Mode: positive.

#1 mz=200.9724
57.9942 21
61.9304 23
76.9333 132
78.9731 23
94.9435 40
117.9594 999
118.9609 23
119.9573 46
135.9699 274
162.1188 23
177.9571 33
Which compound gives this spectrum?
Reads as inorganic or metal-containing ion. Confidence 0.80. RT = 8.4 min

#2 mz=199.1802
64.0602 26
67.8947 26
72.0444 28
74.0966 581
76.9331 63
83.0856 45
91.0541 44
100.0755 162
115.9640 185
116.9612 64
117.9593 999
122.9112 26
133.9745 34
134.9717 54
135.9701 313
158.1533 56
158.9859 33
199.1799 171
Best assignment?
Likely formula C11H22N2O ([M+H]+, ion C11H23N2O+). Some main peaks are unassigned, so the spectrum may be mixed. RT = 8.6 min

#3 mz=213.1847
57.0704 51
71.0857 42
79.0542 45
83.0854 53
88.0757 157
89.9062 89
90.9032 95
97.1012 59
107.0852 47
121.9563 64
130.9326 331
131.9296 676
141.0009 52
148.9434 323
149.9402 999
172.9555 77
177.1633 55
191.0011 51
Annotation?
Ion formula probably C13H25O2+. Some main peaks are unassigned, so the spectrum may be mixed. RT = 8.3 min

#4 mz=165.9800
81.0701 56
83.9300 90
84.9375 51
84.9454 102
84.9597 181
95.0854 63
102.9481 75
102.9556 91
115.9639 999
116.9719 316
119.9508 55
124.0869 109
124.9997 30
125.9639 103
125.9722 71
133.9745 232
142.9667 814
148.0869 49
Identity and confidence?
Reads as inorganic or metal-containing ion. Confidence 0.80. RT = 8.3 min

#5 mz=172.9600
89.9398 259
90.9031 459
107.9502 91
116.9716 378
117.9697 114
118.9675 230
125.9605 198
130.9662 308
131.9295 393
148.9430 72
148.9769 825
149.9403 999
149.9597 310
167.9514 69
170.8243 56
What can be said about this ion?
Reads as inorganic or metal-containing ion. Confidence 0.80. RT = 8.5 min

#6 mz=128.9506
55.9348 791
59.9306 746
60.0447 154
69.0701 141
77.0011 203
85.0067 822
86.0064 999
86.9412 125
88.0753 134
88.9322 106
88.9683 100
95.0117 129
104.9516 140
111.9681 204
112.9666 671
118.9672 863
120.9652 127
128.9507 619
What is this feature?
Reads as inorganic or metal-containing ion. Confidence 0.80. RT = 8.4 min

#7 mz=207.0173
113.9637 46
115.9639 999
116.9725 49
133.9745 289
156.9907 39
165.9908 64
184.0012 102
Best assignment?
Reads as inorganic or metal-containing ion. Confidence 0.80. RT = 8.7 min

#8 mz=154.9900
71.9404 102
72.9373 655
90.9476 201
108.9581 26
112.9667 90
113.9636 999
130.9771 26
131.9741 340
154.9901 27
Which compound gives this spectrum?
Reads as inorganic or metal-containing ion. Confidence 0.80. RT = 8.4 min

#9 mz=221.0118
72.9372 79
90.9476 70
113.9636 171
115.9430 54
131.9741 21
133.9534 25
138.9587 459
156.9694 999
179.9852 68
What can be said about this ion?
Reads as inorganic or metal-containing ion. Confidence 0.80. RT = 8.7 min

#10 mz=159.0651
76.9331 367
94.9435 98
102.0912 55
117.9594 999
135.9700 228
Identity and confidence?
Reads as inorganic or metal-containing ion. Confidence 0.80. RT = 8.6 min

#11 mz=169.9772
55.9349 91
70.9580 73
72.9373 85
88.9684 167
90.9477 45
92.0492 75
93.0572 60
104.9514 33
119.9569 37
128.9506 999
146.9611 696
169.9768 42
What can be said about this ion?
Reads as inorganic or metal-containing ion. Confidence 0.80. RT = 8.8 min

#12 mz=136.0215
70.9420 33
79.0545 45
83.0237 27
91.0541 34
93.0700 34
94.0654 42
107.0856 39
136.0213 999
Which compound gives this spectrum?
Reads as inorganic or metal-containing ion. This scan alone may not settle the call. Confidence 0.78. RT = 8.5 min

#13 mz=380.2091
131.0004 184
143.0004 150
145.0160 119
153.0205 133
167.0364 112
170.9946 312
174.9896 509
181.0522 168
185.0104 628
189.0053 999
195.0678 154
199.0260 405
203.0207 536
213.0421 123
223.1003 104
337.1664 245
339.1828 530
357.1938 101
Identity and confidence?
Reads as metal adduct ion. Confidence 0.87. RT = 8.3 min

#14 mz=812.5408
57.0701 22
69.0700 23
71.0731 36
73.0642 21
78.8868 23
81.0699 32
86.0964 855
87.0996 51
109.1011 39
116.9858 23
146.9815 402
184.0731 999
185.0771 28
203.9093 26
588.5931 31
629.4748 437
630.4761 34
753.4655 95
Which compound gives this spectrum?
Ion formula probably C42H80NNaO10P+. Confidence 0.57. RT = 8.4 min.
Peaks:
- 86.0964 C5H12N+
- 146.9815 C2H5NaO4P+
- 753.4655 C39H71NaO10P+

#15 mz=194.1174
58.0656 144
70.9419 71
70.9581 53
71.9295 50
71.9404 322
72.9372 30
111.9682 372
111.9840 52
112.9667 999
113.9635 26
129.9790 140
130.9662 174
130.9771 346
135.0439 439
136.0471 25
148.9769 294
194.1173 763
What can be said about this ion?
Ion formula probably C11H16NO2+. Some main peaks are unassigned, so the spectrum may be mixed. RT = 8.5 min

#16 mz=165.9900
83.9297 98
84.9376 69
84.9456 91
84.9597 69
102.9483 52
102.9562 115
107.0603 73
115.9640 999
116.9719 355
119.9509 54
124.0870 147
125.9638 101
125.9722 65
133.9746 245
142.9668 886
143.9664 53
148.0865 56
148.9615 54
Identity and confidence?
Reads as inorganic or metal-containing ion. Confidence 0.80. RT = 8.5 min

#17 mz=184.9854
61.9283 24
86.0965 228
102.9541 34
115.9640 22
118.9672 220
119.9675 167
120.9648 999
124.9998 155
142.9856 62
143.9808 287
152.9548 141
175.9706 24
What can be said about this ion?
Reads as inorganic or metal-containing ion. Confidence 0.80. RT = 8.5 min

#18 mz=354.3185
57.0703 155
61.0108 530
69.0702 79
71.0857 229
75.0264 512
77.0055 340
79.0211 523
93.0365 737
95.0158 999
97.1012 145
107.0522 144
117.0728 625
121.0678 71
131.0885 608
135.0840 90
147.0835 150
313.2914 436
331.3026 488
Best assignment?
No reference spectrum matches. Formula: undetermined. Low-mass fragments fit 97.1012 C7H13+, 71.0857 C5H11+, 69.0702 C5H9+, 57.0703 C4H9+. RT = 8.6 min

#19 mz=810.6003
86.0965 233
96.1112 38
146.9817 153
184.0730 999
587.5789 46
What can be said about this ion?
Likely formula C46H84NO8P ([M+H]+, ion C46H85NO8P+). Confidence 0.83. RT = 8.7 min.
Peaks:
- 86.0965 C5H12N+
- 184.0730 C5H15NO4P+

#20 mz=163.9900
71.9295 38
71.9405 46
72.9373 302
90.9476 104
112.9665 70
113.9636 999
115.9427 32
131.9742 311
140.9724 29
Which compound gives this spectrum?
Reads as inorganic or metal-containing ion. Confidence 0.80. RT = 8.6 min

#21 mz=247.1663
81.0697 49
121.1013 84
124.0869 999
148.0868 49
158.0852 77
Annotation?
Ion formula probably C12H19N6+. Confidence 0.52. RT = 8.7 min.
Peaks:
- 81.0697 C6H9+
- 124.0869 C6H10N3+
- 148.0868 C8H10N3+

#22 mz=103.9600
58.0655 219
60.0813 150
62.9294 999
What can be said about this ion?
Reads as inorganic or metal-containing ion. This scan alone may not settle the call. Confidence 0.78. RT = 8.8 min

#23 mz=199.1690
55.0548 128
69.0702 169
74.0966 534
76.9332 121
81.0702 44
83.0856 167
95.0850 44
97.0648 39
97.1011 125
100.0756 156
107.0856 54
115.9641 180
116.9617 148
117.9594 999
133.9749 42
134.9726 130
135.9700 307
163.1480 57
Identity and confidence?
Likely formula C12H22O2 ([M+H]+, ion C12H23O2+). Some main peaks are unassigned, so the spectrum may be mixed. RT = 8.3 min

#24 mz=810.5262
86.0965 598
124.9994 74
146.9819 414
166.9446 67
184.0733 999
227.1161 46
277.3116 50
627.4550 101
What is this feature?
Likely formula C44H76NO10P ([M+H]+, ion C44H77NO10P+). Likely class: Glycerophospholipids. Confidence 0.89. RT = 8.5 min.
Peaks:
- 86.0965 C5H12N+
- 124.9994 C2H6O4P+
- 184.0733 C5H15NO4P+
- 627.4550 C39H64O4P+
Candidates, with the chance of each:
- CCCCCCCCCCCCCCCC(=O)OCC(COP(=O)([O-])OCC[N+](C)(C)C)OC(=O)CCCC=CCC1C=CC(=O)C1=CC1OC1CCCCC as [M+H]+, p=4%
- CCCCCC=CC=CC(=O)CCCCCCCC(=O)OC(COC(=O)CCCCCCCCc1oc(CCC)c(C)c1C)COP(=O)(O)OCC[N+](C)(C)C as [M+H]+, p=3%
- CCC=CCC(O)C=CC=CCCCCCCCC(=O)OC(COC(=O)CCCCCCCCc1oc(CCC)c(C)c1C)COP(=O)(O)OCC[N+](C)(C)C as [M+H]+, p=3%
- CCC=CCC(O)C=CC=CCCCCCCCC(=O)OCC(COP(=O)(O)OCC[N+](C)(C)C)OC(=O)CCCCCCCCc1oc(CCC)c(C)c1C as [M+H]+, p=3%
- none of these, p=87%

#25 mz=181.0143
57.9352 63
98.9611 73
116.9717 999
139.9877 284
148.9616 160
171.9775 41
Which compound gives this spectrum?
Reads as inorganic or metal-containing ion. Confidence 0.80. RT = 8.6 min

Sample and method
Source: Mus musculus
Acquired on: Q Exactive
Run details: extract: methanol-water (1:1); method: C18 reverse phase, positive ESI, Q Exactive; sex: female; material: ovary
Data set: ABX 3D Mouse Plates 17-21
